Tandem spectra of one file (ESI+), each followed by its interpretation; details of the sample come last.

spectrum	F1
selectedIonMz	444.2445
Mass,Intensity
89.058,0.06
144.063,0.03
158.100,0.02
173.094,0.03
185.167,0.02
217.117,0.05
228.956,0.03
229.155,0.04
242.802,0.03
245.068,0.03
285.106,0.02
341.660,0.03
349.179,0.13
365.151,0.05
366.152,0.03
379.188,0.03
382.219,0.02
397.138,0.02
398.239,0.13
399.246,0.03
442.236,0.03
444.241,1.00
Best ion formula, uncertain: C19H34N5O7+. A better scan would help confirm this. Retention time: 126 s.

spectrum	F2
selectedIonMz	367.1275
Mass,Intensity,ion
80.050,0.03,
116.072,0.04,
120.081,0.06,C8H10N+
124.047,0.03,
145.019,0.04,
163.028,0.08,
181.032,0.03,
189.043,0.11,
207.052,0.10,
219.128,0.03,
233.066,0.17,C12H11NO4+•
251.078,0.15,C12H13NO5+•
252.084,0.04,
259.079,0.03,
267.046,0.03,
277.095,0.12,C17H13N2O2+ loss of C3H6O3
277.153,0.03,
285.102,0.04,
321.122,1.00,C19H17N2O3+ loss of CH2O2
322.120,0.12,
360.170,0.03,
365.178,0.05,
C20H19N2O5+; most likely C20H18N2O5 as [M+H]+. No structure assigned. A better scan would help confirm this. Retention time: 127 s.

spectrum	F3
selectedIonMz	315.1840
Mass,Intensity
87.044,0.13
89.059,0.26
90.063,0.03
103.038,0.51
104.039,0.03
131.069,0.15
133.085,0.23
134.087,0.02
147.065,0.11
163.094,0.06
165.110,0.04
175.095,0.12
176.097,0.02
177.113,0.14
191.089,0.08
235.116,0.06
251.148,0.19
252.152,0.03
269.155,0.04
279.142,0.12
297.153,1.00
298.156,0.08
Likely magnesium adduct ion: MgC15H31O3S+. Retention time: 127 s.

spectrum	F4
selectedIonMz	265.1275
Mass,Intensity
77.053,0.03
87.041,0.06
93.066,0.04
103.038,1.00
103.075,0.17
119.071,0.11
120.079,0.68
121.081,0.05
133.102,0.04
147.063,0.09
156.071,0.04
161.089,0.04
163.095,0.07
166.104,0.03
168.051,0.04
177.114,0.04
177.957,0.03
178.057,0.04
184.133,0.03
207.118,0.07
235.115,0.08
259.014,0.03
Neutral losses: C6H10O5 to 103.075. Low-mass fragments fit 120.079 C8H10N+, 103.038 C4H7O3+. Commonly read as 120.079 (phenylalanine immonium), though other structures fit. Retention time: 130 s.

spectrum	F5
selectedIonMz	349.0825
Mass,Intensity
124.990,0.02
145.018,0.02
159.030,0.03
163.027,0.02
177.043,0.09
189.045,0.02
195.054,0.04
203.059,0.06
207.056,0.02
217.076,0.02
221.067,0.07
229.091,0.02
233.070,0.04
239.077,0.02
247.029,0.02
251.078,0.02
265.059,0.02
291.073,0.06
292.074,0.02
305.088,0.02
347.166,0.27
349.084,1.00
Likely calcium adduct ion: CaC12H21O9+. A better scan would help confirm this. Retention time: 131 s.

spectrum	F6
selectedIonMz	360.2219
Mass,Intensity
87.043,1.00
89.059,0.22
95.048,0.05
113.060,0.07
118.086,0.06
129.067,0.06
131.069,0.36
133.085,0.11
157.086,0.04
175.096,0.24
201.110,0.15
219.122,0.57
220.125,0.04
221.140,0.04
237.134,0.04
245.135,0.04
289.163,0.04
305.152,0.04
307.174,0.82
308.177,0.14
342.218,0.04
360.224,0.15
Low-mass fragments fit 118.086 C5H12NO2+, 113.060 C6H9O2+, 89.059 C4H9O2+, 87.043 C4H7O2+. Commonly read as 89.059 (polyethylene glycol unit), though other structures fit. Retention time: 131 s.

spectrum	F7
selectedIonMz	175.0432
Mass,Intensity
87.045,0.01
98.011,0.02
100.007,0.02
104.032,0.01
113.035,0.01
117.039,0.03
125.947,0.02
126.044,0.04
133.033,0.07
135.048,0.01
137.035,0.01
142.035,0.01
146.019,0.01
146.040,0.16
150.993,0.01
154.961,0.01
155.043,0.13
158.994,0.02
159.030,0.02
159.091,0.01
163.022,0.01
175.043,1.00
Neutral losses: C2H2O to 133.033. Retention time: 132 s.

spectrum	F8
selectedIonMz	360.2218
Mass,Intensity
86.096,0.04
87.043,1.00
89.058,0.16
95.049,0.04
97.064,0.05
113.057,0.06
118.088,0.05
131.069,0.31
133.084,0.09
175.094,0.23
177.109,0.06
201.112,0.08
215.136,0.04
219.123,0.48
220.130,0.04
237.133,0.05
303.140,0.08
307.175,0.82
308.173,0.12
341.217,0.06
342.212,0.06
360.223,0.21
Low-mass fragments fit 89.058 C4H9O2+, 87.043 C4H7O2+. Commonly read as 89.058 (polyethylene glycol unit), though other structures fit. Retention time: 132 s.

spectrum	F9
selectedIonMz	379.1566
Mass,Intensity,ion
303.141,0.07,
361.044,0.01,
361.078,0.01,
361.146,1.00,C14H26NaO9+ loss of H2O
362.148,0.13,
363.151,0.02,
377.118,0.03,
379.158,0.10,C14H28NaO10+ (precursor)
Best ion formula, uncertain: C14H28NaO10+. Retention time: 133 s.

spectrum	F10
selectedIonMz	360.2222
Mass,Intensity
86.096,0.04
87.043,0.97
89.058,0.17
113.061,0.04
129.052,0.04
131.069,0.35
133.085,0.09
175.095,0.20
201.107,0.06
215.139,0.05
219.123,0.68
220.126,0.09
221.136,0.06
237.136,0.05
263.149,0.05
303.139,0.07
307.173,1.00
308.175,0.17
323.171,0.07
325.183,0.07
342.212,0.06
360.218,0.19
Low-mass fragments fit 89.058 C4H9O2+, 87.043 C4H7O2+. Commonly read as 89.058 (polyethylene glycol unit), though other structures fit. Retention time: 133 s.

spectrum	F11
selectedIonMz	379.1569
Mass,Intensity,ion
303.141,0.05,
319.140,0.01,
361.146,1.00,C14H26NaO9+ loss of H2O
362.150,0.13,
363.147,0.02,
377.139,0.16,
379.157,0.14,C14H28NaO10+ (precursor)
Best ion formula, uncertain: C14H28NaO10+. Retention time: 134 s.

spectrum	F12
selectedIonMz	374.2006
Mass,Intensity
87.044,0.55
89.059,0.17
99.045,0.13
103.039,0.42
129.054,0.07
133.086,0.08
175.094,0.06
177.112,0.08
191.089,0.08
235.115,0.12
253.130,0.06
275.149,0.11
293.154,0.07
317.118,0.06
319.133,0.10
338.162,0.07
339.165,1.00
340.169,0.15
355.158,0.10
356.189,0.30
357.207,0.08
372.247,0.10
Neutral losses: H2O to 356.189. Tentative formulas, best first: C14H32NO10+ (score 0.65, explains 58%). Assuming C14H32NO10+: fragment formulas: 356.189 C14H30NO9+, 339.165 C14H27O9+, 133.086 C6H13O3+, 129.054 C6H9O3+, 103.039 C4H7O3+, 89.059 C4H9O2+, 87.044 C4H7O2+. Retention time: 134 s.

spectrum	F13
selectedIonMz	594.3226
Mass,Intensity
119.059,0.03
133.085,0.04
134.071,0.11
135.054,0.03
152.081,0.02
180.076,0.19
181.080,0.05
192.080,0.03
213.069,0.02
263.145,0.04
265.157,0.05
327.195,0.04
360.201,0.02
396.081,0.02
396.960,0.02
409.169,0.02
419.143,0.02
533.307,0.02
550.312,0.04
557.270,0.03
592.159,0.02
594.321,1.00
Low-mass fragments fit 119.059 C7H7N2+. Retention time: 138 s.

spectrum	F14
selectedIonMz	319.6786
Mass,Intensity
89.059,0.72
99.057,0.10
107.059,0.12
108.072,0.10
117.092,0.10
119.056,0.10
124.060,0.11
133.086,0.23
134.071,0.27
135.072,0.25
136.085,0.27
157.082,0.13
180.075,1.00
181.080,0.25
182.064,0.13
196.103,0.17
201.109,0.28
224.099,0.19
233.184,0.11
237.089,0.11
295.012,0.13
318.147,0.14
Low-mass fragments fit 107.059 C6H7N2+, 89.059 C4H9O2+. Commonly read as 89.059 (polyethylene glycol unit), though other structures fit. Retention time: 144 s.

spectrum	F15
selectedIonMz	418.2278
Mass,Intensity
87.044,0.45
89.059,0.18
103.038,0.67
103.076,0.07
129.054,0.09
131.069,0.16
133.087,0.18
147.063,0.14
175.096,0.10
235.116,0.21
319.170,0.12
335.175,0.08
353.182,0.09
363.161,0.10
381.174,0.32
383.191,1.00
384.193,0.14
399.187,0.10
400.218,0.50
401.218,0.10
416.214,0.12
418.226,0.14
Low-mass fragments fit 129.054 C6H9O3+, 103.038 C4H7O3+, 89.059 C4H9O2+, 87.044 C4H7O2+. Commonly read as 89.059 (polyethylene glycol unit), though other structures fit. Retention time: 144 s.

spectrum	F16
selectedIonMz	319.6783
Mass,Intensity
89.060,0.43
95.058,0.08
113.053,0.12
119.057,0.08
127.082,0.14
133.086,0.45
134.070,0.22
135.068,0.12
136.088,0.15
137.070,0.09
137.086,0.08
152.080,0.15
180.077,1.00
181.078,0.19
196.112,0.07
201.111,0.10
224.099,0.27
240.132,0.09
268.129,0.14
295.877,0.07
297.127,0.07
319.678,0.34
Low-mass fragments fit 89.060 C4H9O2+. Commonly read as 89.060 (polyethylene glycol unit), though other structures fit. Retention time: 145 s.

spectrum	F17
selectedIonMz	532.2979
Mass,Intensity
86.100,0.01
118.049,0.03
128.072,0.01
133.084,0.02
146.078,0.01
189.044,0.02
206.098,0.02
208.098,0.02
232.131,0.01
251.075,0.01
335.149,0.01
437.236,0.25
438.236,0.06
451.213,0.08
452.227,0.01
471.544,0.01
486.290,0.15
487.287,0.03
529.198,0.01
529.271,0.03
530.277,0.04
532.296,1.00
Neutral losses: CH2O2 to 486.290. Low-mass fragments fit 118.049 C4H8NO3+. Retention time: 145 s.

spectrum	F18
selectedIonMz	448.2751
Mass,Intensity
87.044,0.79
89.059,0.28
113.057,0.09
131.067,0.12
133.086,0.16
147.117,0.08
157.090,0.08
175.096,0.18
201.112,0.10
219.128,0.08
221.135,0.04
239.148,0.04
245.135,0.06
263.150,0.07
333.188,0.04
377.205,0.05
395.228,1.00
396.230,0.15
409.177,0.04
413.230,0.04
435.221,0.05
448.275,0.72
Low-mass fragments fit 147.117 C11H15+, 133.086 C6H13O3+, 89.059 C4H9O2+, 87.044 C4H7O2+. Commonly read as 133.086 (polyethylene glycol unit), 89.059 (polyethylene glycol unit), though other structures fit. Retention time: 147 s.

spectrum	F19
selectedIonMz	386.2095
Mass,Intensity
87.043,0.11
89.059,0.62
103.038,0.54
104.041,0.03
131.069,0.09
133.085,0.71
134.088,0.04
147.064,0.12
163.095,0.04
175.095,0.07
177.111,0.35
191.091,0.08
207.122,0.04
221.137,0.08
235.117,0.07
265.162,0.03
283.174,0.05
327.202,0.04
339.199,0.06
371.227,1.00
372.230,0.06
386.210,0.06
Likely magnesium adduct ion: MgC13H34N2O9+. Retention time: 148 s.

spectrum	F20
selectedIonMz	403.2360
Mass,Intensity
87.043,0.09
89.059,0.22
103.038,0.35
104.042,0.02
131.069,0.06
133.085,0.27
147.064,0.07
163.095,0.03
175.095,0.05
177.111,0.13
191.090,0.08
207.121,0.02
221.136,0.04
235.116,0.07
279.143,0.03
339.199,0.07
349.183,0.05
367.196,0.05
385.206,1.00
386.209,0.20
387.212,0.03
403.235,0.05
Likely magnesium adduct ion: MgC14H36N4O6Na+. Retention time: 149 s.

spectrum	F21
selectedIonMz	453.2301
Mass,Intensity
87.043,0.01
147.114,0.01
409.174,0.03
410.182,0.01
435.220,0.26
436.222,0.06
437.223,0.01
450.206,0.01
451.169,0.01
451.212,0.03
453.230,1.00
Tentative formulas, best first: C20H37O11+ (score 0.44, explains 53%); C18H38NaO11+ (score 0.16, explains 59%). Retention time: 149 s.

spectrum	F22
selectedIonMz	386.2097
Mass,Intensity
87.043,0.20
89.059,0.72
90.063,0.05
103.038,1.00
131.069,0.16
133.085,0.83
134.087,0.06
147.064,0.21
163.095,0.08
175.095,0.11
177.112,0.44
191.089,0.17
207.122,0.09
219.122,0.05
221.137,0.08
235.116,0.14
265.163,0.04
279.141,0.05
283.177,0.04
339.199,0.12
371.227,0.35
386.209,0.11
Likely magnesium adduct ion: MgC13H34N2O9+. Retention time: 150 s.

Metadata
Species: Homo sapiens
Mass spectrometer: maXis
Study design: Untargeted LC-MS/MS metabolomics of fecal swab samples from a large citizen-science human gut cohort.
Material: feces
Extract: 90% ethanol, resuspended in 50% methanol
Title: AmericanGut3K dataset
